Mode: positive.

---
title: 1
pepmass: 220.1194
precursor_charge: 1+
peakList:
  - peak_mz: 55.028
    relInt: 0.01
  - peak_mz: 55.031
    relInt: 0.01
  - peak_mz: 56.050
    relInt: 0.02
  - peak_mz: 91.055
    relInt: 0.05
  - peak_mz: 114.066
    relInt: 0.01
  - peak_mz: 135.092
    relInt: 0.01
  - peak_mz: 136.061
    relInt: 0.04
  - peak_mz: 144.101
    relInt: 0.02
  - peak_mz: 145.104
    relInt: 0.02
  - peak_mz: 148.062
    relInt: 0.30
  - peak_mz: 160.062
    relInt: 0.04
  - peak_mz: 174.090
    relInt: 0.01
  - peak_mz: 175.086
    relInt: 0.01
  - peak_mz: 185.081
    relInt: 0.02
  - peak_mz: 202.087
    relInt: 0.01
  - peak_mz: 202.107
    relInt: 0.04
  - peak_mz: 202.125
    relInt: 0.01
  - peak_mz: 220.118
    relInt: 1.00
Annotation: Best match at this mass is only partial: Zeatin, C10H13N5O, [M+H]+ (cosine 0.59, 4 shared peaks). Tentative formulas, best first: C10H14N5O+ (score 0.95, explains 56%). If right, neutral C10H13N5O, [M+H]+. Assuming C10H14N5O+: fragment formulas: 160.062 C7H6N5+, 148.062 C6H6N5+, 136.061 C5H6N5+, 91.055 C7H7+, 56.050 C3H6N+, 55.028 C2H3N2+. tR 0.7 min.

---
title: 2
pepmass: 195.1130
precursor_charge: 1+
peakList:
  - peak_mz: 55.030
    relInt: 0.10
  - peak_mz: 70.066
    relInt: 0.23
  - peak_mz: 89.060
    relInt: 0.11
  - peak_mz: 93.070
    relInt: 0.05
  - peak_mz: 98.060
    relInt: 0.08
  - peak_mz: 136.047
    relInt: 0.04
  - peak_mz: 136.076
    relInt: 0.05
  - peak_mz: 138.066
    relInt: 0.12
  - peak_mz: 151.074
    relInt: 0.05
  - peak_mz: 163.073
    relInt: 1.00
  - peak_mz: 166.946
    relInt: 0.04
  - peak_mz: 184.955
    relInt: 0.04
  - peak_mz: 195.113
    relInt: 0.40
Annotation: Best ion formula, uncertain: C10H15N2O2+. The call may need more than this one scan. tR 1.8 min.

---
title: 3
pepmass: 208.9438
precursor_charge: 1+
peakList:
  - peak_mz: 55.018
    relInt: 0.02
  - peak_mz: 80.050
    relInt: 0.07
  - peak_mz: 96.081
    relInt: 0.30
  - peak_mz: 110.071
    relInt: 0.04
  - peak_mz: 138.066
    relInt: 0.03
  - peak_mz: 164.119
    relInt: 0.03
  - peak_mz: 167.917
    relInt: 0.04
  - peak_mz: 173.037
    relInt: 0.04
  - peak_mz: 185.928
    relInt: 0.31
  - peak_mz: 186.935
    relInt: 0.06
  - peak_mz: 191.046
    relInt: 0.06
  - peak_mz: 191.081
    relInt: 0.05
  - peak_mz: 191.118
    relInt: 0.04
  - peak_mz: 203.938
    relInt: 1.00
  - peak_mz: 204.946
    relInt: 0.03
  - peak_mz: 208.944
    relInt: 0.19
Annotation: No annotation. tR 0.6 min.

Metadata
Source given for the study: environmental samples
Mass spectrometer: Q Exactive HF
Study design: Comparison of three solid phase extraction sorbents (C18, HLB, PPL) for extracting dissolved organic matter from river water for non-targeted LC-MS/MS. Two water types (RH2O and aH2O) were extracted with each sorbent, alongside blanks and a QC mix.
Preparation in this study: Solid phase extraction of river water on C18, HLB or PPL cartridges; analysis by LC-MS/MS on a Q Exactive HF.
Extract: C18 solid phase extraction
Material: river water dissolved organic matter
Data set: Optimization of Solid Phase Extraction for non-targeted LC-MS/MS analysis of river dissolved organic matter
